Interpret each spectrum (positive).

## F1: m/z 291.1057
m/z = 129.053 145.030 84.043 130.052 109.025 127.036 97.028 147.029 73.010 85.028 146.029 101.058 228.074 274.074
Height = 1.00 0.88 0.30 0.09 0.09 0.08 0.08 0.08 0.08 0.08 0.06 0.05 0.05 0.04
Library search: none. Formula: undetermined. Mass differences fit C6H10O5 to 129.053. Small ions: 85.028 C4H5O2+. It comes off at 44 s.

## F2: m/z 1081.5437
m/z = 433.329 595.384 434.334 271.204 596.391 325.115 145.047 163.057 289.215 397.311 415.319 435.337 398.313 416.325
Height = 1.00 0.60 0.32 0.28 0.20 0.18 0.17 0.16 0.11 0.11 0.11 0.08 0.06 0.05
Ion formula C51H85O24+; adduct and structure open. A better scan would help confirm this. It comes off at 352 s.
Fragment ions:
  595.384 C33H55O9+
  433.329 C27H45O4+
  415.319 C27H43O3+
  289.215 C19H29O2+
  271.204 C19H27O+
  145.047 C6H9O4+

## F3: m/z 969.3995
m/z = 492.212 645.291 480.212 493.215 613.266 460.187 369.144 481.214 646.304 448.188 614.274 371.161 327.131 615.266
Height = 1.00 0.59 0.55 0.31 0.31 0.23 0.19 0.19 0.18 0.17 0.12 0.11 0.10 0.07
C47H61N4O18+; most likely C47H60N4O18 as [M+H]+. No structure assigned. A better scan would help confirm this. It comes off at 267 s.
Fragment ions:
  327.131 C18H19N2O4+

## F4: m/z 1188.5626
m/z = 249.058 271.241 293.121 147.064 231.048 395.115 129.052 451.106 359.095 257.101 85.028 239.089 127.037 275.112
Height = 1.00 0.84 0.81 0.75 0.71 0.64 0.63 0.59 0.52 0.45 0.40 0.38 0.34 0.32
Ion formula probably C53H90NO28+. Likely class: Prenol lipids. It comes off at 303 s.
Fragment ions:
  395.115 C15H23O12+
  359.095 C15H19O10+
  293.121 C12H21O8+
  275.112 C12H19O7+
  271.241 C20H31+
  257.101 C12H17O6+
  249.058 C9H13O8+
  239.089 C12H15O5+
  231.048 C9H11O7+
  147.064 C6H11O4+
  129.052 C6H9O3+
  127.037 C6H7O3+
  85.028 C4H5O2+

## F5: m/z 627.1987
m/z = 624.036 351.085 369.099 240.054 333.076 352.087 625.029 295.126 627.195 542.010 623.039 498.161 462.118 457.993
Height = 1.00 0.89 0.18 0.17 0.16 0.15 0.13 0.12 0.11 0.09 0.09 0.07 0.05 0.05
Ion formula probably C28H36KN4O10+. This ion alone may not settle the call. It comes off at 95 s.
Fragment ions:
  627.195 precursor
  498.161 C23H29KN3O7+

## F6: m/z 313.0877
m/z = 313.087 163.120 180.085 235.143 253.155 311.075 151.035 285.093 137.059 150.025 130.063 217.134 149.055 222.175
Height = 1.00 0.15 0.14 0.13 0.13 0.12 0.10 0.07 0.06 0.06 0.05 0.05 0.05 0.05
Ion formula C12H18NaO8+; adduct and structure open. A better scan would help confirm this. It comes off at 46 s.

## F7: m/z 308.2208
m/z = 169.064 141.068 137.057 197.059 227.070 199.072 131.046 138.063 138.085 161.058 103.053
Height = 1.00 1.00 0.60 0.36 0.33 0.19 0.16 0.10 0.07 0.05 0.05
Ion formula C18H30NO3+; adduct and structure open. A better scan would help confirm this. It comes off at 393 s.
Fragment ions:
  169.064 C12H9O+
  161.058 C10H9O2+
  141.068 C11H9+
  137.057 C8H9O2+
  131.046 C9H7O+
  103.053 C8H7+

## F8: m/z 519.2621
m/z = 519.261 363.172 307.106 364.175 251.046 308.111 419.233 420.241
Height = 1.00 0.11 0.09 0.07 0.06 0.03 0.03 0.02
Ion formula probably C32H36N2NaO3+. This ion alone may not settle the call. It comes off at 493 s.

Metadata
Source given for the study: food metagenome
MS platform: maXis
This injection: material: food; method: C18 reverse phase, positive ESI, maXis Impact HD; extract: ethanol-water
Project: GFOP - Food - Plate1-26;28
